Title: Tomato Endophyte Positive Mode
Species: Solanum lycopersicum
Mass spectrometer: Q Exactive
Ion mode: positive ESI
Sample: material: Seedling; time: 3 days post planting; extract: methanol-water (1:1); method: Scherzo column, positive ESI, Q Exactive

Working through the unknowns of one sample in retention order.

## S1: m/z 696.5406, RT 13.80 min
* 262.2526 | 100 "C18H32N+"
* 516.4775 | 17 "C34H62NO2+"
* 94.0651 | 10 "C6H8N+"
* 81.0700 | 6 "C6H9+"
* 93.0699 | 6 "C7H9+"
* 250.2527 | 6 "C17H32N+"
* 280.2627 | 6 "C18H34NO+"
* 518.4933 | 5 "C34H64NO2+"
* 121.1011 | 5 "C9H13+"
* 91.0541 | 5 "C7H7+"
* 79.0544 | 5 "C6H7+"
* 95.0855 | 5 "C7H11+"
* 96.0807 | 5 "C6H10N+"
* 245.2262 | 5 "C18H29+"
Interpretation: A weak lead: HexCer 34:3;O2, C40H73NO8, [M+H]+. (p = 0.56)

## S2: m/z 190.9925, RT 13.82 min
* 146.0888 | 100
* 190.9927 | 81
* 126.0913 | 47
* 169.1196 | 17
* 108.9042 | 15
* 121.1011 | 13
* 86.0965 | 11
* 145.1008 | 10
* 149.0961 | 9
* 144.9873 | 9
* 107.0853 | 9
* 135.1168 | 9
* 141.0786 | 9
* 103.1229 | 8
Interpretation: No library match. No formula scored well.

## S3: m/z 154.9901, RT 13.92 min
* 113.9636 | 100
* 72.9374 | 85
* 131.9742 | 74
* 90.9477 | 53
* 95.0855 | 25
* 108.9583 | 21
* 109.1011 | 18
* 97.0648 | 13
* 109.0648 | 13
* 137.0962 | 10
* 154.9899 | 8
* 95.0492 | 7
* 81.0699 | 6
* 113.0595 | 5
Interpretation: Reads as inorganic or metal-containing ion. (p = 0.80)

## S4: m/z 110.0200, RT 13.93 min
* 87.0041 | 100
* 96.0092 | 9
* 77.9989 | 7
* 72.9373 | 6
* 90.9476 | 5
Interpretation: Reads as magnesium adduct ion (MgC2H4N3O+). (p = 0.92)

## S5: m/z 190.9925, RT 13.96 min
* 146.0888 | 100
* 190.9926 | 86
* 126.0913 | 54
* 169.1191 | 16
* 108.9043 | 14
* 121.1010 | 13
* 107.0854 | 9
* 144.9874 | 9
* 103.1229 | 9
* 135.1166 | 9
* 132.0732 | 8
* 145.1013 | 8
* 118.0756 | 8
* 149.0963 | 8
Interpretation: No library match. No formula scored well.

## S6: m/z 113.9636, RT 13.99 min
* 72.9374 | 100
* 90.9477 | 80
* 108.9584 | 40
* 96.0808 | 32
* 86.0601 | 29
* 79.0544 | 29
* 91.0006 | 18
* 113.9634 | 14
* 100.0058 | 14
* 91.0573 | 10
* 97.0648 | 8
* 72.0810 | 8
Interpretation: Reads as iron adduct ion (FeC2H4NO+). (p = 0.97)

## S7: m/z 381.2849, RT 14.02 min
* 381.2862 | 100 "precursor"
* 291.1695 | 24
* 336.2277 | 22 "C18H30N3O3+ (loss of C2H7N)"
* 234.1125 | 16
* 126.0913 | 16 "C7H12NO+"
* 112.0757 | 13 "C6H10NO+"
* 84.0808 | 13 "C5H10N+"
* 86.0965 | 11 "C5H12N+"
* 180.1017 | 9 "C10H14NO2+"
* 95.0854 | 9 "C7H11+"
* 109.1012 | 9 "C8H13+"
* 190.9923 | 7
* 123.0806 | 6 "C8H11O+"
* 212.9750 | 6
Interpretation: Best ion formula, uncertain: C20H37N4O3+. A better scan would help confirm this. (p = 0.63).
Ranked candidates for C20H36N4O3 [M+H]+: CCCCN1C(=O)C(CC(=O)NCCCN(C)C)CC(C(=O)N(C)C)=C1C (0.22); other (0.78)

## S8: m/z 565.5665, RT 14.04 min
* 282.2786 | 100 "C18H36NO+"
* 310.3096 | 96 "C20H40NO+"
* 281.2945 | 29 "C18H37N2+"
* 309.3254 | 27 "C20H41N2+"
* 299.3048 | 21 "C18H39N2O+"
* 327.3366 | 20 "C20H43N2O+"
* 565.5662 | 12 "precursor"
Interpretation: [M+H]+ of C36H72N2O2; probably N-[2-(hexadecanoylamino)ethyl]octadecanamide, CCCCCCCCCCCCCCCCCC(=O)NCCNC(=O)CCCCCCCCCCCCCCC or a near isomer. Class: Fatty Acyls. (p = 0.73).
Ranked candidates for C36H72N2O2 [M+H]+: N-[2-(hexadecanoylamino)ethyl]octadecanamide, CCCCCCCCCCCCCCCCCC(=O)NCCNC(=O)CCCCCCCCCCCCCCC (0.73); other (0.27)

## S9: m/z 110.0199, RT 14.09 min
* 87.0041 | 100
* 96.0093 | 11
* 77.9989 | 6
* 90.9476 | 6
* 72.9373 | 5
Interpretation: Reads as magnesium adduct ion (MgC2H4N3O+). (p = 0.92)

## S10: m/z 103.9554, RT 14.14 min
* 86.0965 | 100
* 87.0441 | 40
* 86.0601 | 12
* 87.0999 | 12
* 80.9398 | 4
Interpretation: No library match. No formula scored well.

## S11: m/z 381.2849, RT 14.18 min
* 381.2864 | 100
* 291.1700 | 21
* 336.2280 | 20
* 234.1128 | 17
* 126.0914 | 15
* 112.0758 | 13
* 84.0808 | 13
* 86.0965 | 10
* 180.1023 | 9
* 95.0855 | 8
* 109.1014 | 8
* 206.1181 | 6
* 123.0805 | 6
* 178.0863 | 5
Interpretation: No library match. No formula scored well. Precursor loses C2H7N to 336.2280. Low-mass fragments fit 126.0914 C7H12NO+, 123.0805 C8H11O+, 112.0758 C6H10NO+, 109.1014 C8H13+, 95.0855 C7H11+, 86.0965 C5H12N+, 84.0808 C5H10N+. Possible markers: 86.0965 (leucine or isoleucine immonium), 84.0808 (lysine or pipecolate immonium).

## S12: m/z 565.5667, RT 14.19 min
* 282.2787 | 100 "C18H36NO+"
* 310.3097 | 95 "C20H40NO+"
* 281.2946 | 30 "C18H37N2+"
* 309.3256 | 29 "C20H41N2+"
* 299.3051 | 22 "C18H39N2O+"
* 327.3366 | 22 "C20H43N2O+"
* 565.5662 | 14 "precursor"
Interpretation: [M+H]+ of C36H72N2O2; probably N-[2-(hexadecanoylamino)ethyl]octadecanamide, CCCCCCCCCCCCCCCCCC(=O)NCCNC(=O)CCCCCCCCCCCCCCC or a near isomer. Class: Fatty Acyls. (p = 0.73).
Ranked candidates for C36H72N2O2 [M+H]+: N-[2-(hexadecanoylamino)ethyl]octadecanamide, CCCCCCCCCCCCCCCCCC(=O)NCCNC(=O)CCCCCCCCCCCCCCC (0.73); other (0.27)

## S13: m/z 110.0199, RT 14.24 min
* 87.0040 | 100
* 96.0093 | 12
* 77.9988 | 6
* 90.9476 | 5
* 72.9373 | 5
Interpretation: Reads as magnesium adduct ion (MgC2H4N3O+). (p = 0.92)

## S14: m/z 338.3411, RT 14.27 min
* 338.3410 | 100 "precursor"
* 83.0856 | 81 "C6H11+"
* 97.1012 | 74 "C7H13+"
* 81.0700 | 64 "C6H9+"
* 95.0855 | 56 "C7H11+"
* 321.3147 | 45 "C22H41O+ (loss of NH3)"
* 135.1168 | 41 "C10H15+"
* 303.3042 | 40 "C22H39+ (loss of H2O + NH3)"
* 121.1010 | 33 "C9H13+"
* 111.1167 | 33 "C8H15+"
* 93.0699 | 33 "C7H9+"
* 107.0855 | 31 "C8H11+"
* 71.0858 | 30 "C5H11+"
* 109.1011 | 30 "C8H13+"
Interpretation: C22H44NO+; most likely C22H43NO as [M+H]+. No structure assigned. Class: Fatty Acyls. (p = 0.97)

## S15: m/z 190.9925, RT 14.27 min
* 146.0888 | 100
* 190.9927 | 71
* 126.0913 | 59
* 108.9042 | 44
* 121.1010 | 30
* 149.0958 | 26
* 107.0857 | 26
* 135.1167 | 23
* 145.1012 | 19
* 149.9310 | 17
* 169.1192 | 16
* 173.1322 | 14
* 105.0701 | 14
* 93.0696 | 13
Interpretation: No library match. No formula scored well.

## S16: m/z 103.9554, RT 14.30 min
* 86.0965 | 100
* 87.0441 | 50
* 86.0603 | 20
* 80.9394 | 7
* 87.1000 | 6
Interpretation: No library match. No formula scored well.

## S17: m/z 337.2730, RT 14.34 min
* 337.2738 | 100 "precursor"
* 81.0700 | 77 "C6H9+"
* 95.0855 | 68 "C7H11+"
* 109.1012 | 38 "C8H13+"
* 123.1165 | 23 "C9H15+"
* 83.0858 | 20 "C6H11+"
* 97.1013 | 20 "C7H13+"
* 121.1011 | 19 "C9H13+"
* 93.0701 | 17 "C7H9+"
* 79.0544 | 16 "C6H7+"
* 123.0804 | 15 "C8H11O+"
* 107.0855 | 15 "C8H11+"
* 105.0696 | 14 "C8H9+"
* 119.0856 | 13 "C9H11+"
Interpretation: A weak lead: MG 18:2, C21H38O4, [M+H-H2O]+. (p = 0.57)

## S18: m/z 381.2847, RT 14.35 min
* 381.2863 | 100 "precursor"
* 336.2269 | 18 "C18H30N3O3+ (loss of C2H7N)"
* 291.1705 | 17
* 112.0757 | 15 "C6H10NO+"
* 126.0912 | 14 "C7H12NO+"
* 84.0810 | 13 "C5H10N+"
* 340.3572 | 11
* 234.1127 | 11
* 86.0965 | 10 "C5H12N+"
* 109.1012 | 8 "C8H13+"
* 95.0856 | 8 "C7H11+"
* 180.1020 | 7 "C10H14NO2+"
* 97.0648 | 5 "C6H9O+"
* 123.0802 | 3 "C8H11O+"
Interpretation: Best ion formula, uncertain: C20H37N4O3+. A better scan would help confirm this. (p = 0.66).
Ranked candidates for C20H36N4O3 [M+H]+: CCCCN1C(=O)C(CC(=O)NCCCN(C)C)CC(C(=O)N(C)C)=C1C (0.37); other (0.63)

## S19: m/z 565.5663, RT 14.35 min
* 310.3095 | 100 "C20H40NO+"
* 282.2787 | 92 "C18H36NO+"
* 281.2945 | 28 "C18H37N2+"
* 309.3261 | 21 "C20H41N2+"
* 327.3369 | 16 "C20H43N2O+"
* 299.3048 | 15 "C18H39N2O+"
* 565.5670 | 10 "precursor"
Interpretation: [M+H]+ of C36H72N2O2; probably N-[2-(hexadecanoylamino)ethyl]octadecanamide, CCCCCCCCCCCCCCCCCC(=O)NCCNC(=O)CCCCCCCCCCCCCCC or a near isomer. Class: Fatty Acyls. (p = 0.73).
Ranked candidates for C36H72N2O2 [M+H]+: N-[2-(hexadecanoylamino)ethyl]octadecanamide, CCCCCCCCCCCCCCCCCC(=O)NCCNC(=O)CCCCCCCCCCCCCCC (0.73); other (0.27)

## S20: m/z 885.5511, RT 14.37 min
* 607.2546 | 100 "C35H35N4O6+"
* 547.2354 | 94
* 885.5496 | 24 "precursor"
* 606.2512 | 13
* 579.2575 | 8 "C34H35N4O5+"
* 89.0595 | 7
* 519.2371 | 6 "C32H31N4O3+"
* 474.2022 | 6 "C27H28N3O5+"
* 445.1986 | 5
* 261.2206 | 5 "C18H29O+"
* 549.2891 | 5 "C39H37N2O+"
Interpretation: [M+H]+ of C55H72N4O6; a weak lead is Pheophytin-b, C=Cc1c(C)c2cc3nc(c4c5[nH]c(cc6nc(cc1[nH]2)C(C=O)=C6CC)c(C)c5C(=O)C4C(=O)OC)C(CCC(=O)OCC=C(C)CCCC(C)CCCC(C)CCCC(C)C)C3C or something close to it. Class: Tetrapyrroles and derivatives. (p = 0.65).
Ranked candidates for C55H72N4O6 [M+H]+: Pheophytin-b, C=Cc1c(C)c2cc3nc(c4c5[nH]c(cc6nc(cc1[nH]2)C(C=O)=C6CC)c(C)c5C(=O)C4C(=O)OC)C(CCC(=O)OCC=C(C)CCCC(C)CCCC(C)CCCC(C)C)C3C (0.65); other (0.35)

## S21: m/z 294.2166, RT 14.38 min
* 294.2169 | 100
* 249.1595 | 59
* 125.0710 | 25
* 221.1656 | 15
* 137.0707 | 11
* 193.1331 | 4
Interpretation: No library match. Ranked ion formulas (unconfirmed): C16H28N3O2+, score 0.30. Precursor loses C2H7N to 249.1595. Low-mass fragments fit 137.0707 C7H9N2O+, 125.0710 C6H9N2O+.

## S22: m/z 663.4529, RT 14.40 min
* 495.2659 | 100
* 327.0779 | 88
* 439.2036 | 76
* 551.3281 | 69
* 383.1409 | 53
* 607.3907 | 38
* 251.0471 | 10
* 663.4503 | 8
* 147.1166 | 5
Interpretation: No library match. Ranked ion formulas (unconfirmed): C42H64O4P+, score 0.60. If right, neutral C42H63O4P, [M+H]+. Under C42H64O4P+: peaks explained: 607.3907 C38H56O4P+, 551.3281 C34H48O4P+, 495.2659 C30H40O4P+, 439.2036 C26H32O4P+, 383.1409 C22H24O4P+, 327.0779 C18H16O4P+, 251.0471 C12H12O4P+, 147.1166 C11H15+. Precursor loses C4H8 to 607.3907.

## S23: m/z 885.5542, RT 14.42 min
* 547.2339 | 100 "C33H31N4O4+"
* 607.2574 | 77 "C35H35N4O6+"
* 885.5591 | 10 "precursor"
* 606.2461 | 6
* 393.1099 | 5
* 672.0496 | 5
* 558.7865 | 5
* 146.1099 | 5
* 447.2132 | 5
* 89.0596 | 4
* 198.8790 | 4
* 175.1067 | 4 "C7H15N2O3+"
Interpretation: [M+H]+ of C55H72N4O6; a weak lead is Pheophytin-b, C=Cc1c(C)c2cc3nc(c4c5[nH]c(cc6nc(cc1[nH]2)C(C=O)=C6CC)c(C)c5C(=O)C4C(=O)OC)C(CCC(=O)OCC=C(C)CCCC(C)CCCC(C)CCCC(C)C)C3C or something close to it. Class: Tetrapyrroles and derivatives. (p = 0.64).
Ranked candidates for C55H72N4O6 [M+H]+: Pheophytin-b, C=Cc1c(C)c2cc3nc(c4c5[nH]c(cc6nc(cc1[nH]2)C(C=O)=C6CC)c(C)c5C(=O)C4C(=O)OC)C(CCC(=O)OCC=C(C)CCCC(C)CCCC(C)CCCC(C)C)C3C (0.64); other (0.36)

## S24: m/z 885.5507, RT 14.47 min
* 547.2341 | 100 "C33H31N4O4+"
* 607.2573 | 89 "C35H35N4O6+"
* 606.2476 | 19 "C35H34N4O6+•"
* 885.5521 | 17 "precursor"
* 579.2634 | 9
* 519.2406 | 7
* 862.3593 | 6
* 447.2230 | 6 "C22H31N4O6+"
* 675.0663 | 5
* 500.2011 | 5
* 607.1823 | 5
Interpretation: [M+H]+ of C55H72N4O6; a weak lead is Pheophytin-b, C=Cc1c(C)c2cc3nc(c4c5[nH]c(cc6nc(cc1[nH]2)C(C=O)=C6CC)c(C)c5C(=O)C4C(=O)OC)C(CCC(=O)OCC=C(C)CCCC(C)CCCC(C)CCCC(C)C)C3C or something close to it. Class: Tetrapyrroles and derivatives. (p = 0.66).
Ranked candidates for C55H72N4O6 [M+H]+: Pheophytin-b, C=Cc1c(C)c2cc3nc(c4c5[nH]c(cc6nc(cc1[nH]2)C(C=O)=C6CC)c(C)c5C(=O)C4C(=O)OC)C(CCC(=O)OCC=C(C)CCCC(C)CCCC(C)CCCC(C)C)C3C (0.66); other (0.34)

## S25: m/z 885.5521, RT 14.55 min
* 547.2330 | 100 "C33H31N4O4+"
* 607.2557 | 78 "C35H35N4O6+"
* 885.5528 | 56 "precursor"
* 606.2457 | 10
* 459.2182 | 9
* 313.9113 | 7
* 475.2116 | 7
* 175.2053 | 7
* 598.6412 | 6
* 526.7430 | 6
Interpretation: [M+H]+ of C55H72N4O6; a weak lead is Pheophytin-b, C=Cc1c(C)c2cc3nc(c4c5[nH]c(cc6nc(cc1[nH]2)C(C=O)=C6CC)c(C)c5C(=O)C4C(=O)OC)C(CCC(=O)OCC=C(C)CCCC(C)CCCC(C)CCCC(C)C)C3C or something close to it. Class: Tetrapyrroles and derivatives. (p = 0.64).
Ranked candidates for C55H72N4O6 [M+H]+: Pheophytin-b, C=Cc1c(C)c2cc3nc(c4c5[nH]c(cc6nc(cc1[nH]2)C(C=O)=C6CC)c(C)c5C(=O)C4C(=O)OC)C(CCC(=O)OCC=C(C)CCCC(C)CCCC(C)CCCC(C)C)C3C (0.64); other (0.36)

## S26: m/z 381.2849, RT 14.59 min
* 381.2859 | 100 "precursor"
* 336.2288 | 11 "C18H30N3O3+ (loss of C2H7N)"
* 291.1700 | 10
* 234.1117 | 9
* 84.0809 | 8 "C5H10N+"
* 126.0912 | 7 "C7H12NO+"
* 95.0850 | 7 "C7H11+"
* 112.0755 | 6 "C6H10NO+"
* 86.0963 | 6 "C5H12N+"
Interpretation: Best ion formula, uncertain: C20H37N4O3+. A better scan would help confirm this. (p = 0.69).
Ranked candidates for C20H36N4O3 [M+H]+: CCCCN1C(=O)C(CC(=O)NCCCN(C)C)CC(C(=O)N(C)C)=C1C (0.25); other (0.75)

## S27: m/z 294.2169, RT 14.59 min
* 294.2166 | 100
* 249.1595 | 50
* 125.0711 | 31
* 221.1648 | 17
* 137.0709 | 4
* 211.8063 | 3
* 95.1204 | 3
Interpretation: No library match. Ranked ion formulas (unconfirmed): C16H28N3O2+, score 0.59. Under C16H28N3O2+: peaks explained: 249.1595 C14H21N2O2+, 221.1648 C13H21N2O+, 137.0709 C7H9N2O+, 125.0711 C6H9N2O+. Precursor loses C2H7N to 249.1595.

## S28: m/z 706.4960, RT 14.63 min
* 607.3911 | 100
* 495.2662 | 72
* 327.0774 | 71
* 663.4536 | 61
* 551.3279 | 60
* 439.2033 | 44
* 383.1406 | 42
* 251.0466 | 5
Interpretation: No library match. Ranked ion formulas (unconfirmed): C44H69NO4P+, score 0.14.

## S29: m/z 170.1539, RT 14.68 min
* 128.1434 | 100 "C8H18N+ (loss of C2H2O)"
* 170.1540 | 49 "precursor"
* 111.1167 | 16 "C8H15+ (loss of C2H5NO)"
Interpretation: C10H20NO+; most likely C10H19NO as [M+H]+. No structure assigned. (p = 0.89)
